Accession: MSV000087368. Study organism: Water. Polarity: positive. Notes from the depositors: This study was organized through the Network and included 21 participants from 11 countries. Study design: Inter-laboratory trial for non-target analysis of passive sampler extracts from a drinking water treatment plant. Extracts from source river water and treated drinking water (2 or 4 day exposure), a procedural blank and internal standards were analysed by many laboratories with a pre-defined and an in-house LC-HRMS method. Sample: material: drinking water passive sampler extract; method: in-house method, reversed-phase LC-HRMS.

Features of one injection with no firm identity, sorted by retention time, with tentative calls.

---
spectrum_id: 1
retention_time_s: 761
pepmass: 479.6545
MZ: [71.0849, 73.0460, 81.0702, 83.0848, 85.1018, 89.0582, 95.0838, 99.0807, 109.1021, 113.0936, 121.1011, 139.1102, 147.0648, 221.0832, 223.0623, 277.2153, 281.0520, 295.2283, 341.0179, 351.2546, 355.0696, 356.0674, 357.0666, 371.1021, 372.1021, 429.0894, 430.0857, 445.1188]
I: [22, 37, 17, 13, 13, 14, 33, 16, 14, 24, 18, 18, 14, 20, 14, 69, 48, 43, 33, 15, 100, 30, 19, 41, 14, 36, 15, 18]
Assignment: By mass alone: 121.1011 C9H13+, 99.0807 C6H11O+, 81.0702 C6H9+.

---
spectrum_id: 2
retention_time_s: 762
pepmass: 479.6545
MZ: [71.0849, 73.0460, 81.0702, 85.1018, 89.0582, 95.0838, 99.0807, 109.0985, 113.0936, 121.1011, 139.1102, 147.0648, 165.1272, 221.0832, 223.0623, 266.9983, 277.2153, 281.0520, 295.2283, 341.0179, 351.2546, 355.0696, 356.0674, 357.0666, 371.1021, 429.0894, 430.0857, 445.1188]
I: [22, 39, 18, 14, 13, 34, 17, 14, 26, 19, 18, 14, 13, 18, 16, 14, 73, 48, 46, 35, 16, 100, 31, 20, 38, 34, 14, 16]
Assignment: By mass alone: 165.1272 C11H17O+, 121.1011 C9H13+, 99.0807 C6H11O+, 81.0702 C6H9+.

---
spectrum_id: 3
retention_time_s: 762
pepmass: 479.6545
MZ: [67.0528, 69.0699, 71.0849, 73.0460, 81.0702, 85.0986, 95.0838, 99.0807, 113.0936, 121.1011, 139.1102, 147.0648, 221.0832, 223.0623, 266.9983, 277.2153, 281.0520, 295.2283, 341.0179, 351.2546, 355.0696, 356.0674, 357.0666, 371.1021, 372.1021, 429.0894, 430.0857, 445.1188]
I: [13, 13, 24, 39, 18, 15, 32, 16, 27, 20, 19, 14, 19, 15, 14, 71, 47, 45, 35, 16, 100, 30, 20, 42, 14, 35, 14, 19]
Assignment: By mass alone: 121.1011 C9H13+, 99.0807 C6H11O+, 81.0702 C6H9+, 69.0699 C5H9+.

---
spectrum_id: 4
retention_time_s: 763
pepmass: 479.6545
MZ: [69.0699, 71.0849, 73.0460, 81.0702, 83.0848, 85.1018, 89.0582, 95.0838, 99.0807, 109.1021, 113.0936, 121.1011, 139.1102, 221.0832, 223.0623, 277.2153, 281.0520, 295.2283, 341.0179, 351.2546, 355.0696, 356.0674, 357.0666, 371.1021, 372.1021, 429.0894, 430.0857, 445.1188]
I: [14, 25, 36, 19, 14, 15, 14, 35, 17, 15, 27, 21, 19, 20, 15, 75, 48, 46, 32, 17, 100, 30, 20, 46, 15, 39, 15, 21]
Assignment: By mass alone: 121.1011 C9H13+, 99.0807 C6H11O+, 81.0702 C6H9+, 69.0699 C5H9+.

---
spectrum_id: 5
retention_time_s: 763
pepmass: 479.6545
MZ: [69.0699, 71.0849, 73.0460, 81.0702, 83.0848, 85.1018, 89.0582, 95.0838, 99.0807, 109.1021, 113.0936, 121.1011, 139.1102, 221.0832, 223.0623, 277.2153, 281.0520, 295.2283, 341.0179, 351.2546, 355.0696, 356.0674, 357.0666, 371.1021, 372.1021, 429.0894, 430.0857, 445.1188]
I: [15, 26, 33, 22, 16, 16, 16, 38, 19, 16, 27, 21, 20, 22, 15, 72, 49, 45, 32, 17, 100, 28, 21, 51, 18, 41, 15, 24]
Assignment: By mass alone: 121.1011 C9H13+, 99.0807 C6H11O+, 81.0702 C6H9+, 69.0699 C5H9+.

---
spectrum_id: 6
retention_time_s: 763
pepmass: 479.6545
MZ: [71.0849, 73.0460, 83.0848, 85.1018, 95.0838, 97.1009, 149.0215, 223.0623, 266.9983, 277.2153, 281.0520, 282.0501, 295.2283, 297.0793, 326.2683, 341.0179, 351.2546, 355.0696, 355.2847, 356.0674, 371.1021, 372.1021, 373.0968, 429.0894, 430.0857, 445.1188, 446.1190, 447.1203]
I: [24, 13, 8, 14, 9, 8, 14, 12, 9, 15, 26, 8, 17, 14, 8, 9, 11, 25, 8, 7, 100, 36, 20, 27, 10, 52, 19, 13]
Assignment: By mass alone: 97.1009 C7H13+.

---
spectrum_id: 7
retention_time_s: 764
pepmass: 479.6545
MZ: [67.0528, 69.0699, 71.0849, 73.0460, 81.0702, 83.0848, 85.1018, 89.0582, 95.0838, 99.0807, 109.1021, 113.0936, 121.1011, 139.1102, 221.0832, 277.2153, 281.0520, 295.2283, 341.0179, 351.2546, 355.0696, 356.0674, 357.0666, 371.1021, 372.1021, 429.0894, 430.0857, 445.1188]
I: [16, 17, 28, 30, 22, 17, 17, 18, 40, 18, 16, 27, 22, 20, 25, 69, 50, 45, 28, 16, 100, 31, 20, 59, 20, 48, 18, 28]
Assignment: By mass alone: 121.1011 C9H13+, 99.0807 C6H11O+, 81.0702 C6H9+, 69.0699 C5H9+.

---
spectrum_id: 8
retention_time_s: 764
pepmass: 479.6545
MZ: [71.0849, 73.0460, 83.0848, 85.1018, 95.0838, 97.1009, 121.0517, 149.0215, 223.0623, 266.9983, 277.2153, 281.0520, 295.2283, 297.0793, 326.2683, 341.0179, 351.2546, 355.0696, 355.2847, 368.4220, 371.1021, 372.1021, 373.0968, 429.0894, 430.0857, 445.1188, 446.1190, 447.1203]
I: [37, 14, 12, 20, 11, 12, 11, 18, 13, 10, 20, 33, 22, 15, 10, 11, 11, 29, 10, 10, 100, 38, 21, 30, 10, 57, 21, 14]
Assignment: By mass alone: 97.1009 C7H13+.

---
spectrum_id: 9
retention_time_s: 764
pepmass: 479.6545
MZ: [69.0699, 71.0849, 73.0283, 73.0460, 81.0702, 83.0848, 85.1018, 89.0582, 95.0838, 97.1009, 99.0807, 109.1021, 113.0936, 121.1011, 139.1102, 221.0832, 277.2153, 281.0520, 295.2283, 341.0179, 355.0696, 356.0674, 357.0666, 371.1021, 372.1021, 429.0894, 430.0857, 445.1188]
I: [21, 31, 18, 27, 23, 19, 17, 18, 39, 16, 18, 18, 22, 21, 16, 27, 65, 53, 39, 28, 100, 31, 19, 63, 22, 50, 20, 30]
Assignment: By mass alone: 121.1011 C9H13+, 99.0807 C6H11O+, 97.1009 C7H13+, 81.0702 C6H9+, 73.0283 C3H5O2+, 69.0699 C5H9+.

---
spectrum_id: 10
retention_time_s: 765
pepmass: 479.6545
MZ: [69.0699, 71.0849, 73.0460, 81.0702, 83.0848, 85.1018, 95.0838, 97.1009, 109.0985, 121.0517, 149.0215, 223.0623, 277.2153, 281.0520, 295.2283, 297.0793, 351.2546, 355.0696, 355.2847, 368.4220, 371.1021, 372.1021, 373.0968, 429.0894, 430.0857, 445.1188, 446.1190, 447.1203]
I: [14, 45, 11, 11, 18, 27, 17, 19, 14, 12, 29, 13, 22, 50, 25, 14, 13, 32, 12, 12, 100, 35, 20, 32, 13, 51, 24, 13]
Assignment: By mass alone: 97.1009 C7H13+, 81.0702 C6H9+, 69.0699 C5H9+.

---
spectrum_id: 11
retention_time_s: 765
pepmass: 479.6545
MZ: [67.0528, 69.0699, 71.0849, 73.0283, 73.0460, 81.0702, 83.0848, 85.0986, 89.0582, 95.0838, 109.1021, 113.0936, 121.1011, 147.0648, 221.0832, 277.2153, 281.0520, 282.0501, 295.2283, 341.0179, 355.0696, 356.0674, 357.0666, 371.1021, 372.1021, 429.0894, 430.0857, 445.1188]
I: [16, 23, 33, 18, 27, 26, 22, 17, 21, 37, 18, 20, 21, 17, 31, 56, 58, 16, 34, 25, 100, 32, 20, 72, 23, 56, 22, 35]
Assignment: By mass alone: 121.1011 C9H13+, 81.0702 C6H9+, 73.0283 C3H5O2+, 69.0699 C5H9+.

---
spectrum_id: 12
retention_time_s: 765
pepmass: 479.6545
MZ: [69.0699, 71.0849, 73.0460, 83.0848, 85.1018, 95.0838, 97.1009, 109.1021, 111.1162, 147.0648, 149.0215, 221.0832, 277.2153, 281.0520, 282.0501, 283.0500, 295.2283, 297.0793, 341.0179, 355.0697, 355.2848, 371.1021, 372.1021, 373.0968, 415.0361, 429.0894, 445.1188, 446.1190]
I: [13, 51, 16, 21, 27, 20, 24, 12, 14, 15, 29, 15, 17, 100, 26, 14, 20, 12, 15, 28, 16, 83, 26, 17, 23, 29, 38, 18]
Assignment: By mass alone: 97.1009 C7H13+, 69.0699 C5H9+.

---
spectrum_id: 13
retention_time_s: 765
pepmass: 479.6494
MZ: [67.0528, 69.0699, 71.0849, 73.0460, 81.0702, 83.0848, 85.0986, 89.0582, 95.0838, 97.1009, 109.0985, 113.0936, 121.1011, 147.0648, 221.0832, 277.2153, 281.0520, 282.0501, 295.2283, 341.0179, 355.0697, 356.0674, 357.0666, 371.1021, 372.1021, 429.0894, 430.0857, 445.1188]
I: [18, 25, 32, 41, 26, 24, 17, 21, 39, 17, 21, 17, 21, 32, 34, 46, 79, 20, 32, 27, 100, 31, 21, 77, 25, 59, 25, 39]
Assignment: By mass alone: 121.1011 C9H13+, 97.1009 C7H13+, 81.0702 C6H9+, 69.0699 C5H9+.

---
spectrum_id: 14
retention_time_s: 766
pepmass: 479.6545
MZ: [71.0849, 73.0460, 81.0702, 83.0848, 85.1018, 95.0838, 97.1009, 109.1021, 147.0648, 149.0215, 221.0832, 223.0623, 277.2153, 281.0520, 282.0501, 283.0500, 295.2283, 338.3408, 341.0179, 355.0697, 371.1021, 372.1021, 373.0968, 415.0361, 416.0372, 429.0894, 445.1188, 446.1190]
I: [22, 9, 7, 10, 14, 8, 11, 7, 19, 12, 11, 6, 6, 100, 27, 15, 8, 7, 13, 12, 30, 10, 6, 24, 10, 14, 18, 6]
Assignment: By mass alone: 97.1009 C7H13+, 81.0702 C6H9+.

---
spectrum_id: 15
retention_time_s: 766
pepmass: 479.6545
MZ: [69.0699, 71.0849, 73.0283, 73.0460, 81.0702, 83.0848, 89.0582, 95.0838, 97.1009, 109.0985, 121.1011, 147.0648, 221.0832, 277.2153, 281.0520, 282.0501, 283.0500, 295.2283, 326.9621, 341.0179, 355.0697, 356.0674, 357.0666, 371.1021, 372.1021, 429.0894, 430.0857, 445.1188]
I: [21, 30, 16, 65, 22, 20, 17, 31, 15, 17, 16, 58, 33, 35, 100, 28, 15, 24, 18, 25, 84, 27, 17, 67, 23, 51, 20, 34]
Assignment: By mass alone: 121.1011 C9H13+, 97.1009 C7H13+, 81.0702 C6H9+, 73.0283 C3H5O2+, 69.0699 C5H9+.

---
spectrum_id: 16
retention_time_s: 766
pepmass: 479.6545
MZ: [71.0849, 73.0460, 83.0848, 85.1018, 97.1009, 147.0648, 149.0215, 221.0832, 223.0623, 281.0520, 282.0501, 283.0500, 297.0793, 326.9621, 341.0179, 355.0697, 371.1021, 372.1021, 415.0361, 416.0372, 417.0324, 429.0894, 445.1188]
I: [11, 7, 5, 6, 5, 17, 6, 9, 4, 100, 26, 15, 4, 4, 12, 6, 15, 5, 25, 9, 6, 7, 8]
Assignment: Likely siloxane background ion.

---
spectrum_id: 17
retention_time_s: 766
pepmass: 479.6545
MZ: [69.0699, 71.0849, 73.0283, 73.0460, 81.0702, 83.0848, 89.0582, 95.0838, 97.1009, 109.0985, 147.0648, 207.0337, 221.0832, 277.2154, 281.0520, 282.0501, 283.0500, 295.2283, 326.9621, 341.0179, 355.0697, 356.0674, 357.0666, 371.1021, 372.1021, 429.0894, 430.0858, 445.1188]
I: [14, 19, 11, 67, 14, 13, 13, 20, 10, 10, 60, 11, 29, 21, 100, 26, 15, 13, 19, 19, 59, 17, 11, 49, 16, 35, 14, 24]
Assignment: By mass alone: 97.1009 C7H13+, 81.0702 C6H9+, 73.0283 C3H5O2+, 69.0699 C5H9+.

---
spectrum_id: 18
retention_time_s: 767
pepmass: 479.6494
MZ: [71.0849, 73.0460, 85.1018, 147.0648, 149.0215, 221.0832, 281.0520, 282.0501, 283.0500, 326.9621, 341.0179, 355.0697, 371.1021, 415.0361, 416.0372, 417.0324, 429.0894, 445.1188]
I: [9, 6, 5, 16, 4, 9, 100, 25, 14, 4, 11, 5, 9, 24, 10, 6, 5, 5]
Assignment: Likely siloxane background ion.

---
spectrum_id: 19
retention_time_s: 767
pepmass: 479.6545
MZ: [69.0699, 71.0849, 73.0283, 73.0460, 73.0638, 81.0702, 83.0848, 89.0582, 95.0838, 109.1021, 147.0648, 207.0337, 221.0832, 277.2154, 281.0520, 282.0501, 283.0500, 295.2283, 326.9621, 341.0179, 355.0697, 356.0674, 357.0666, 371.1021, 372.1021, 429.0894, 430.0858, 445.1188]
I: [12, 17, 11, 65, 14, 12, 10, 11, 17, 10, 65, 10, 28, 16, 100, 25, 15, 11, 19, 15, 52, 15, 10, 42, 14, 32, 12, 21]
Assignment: By mass alone: 81.0702 C6H9+, 73.0283 C3H5O2+, 69.0699 C5H9+.
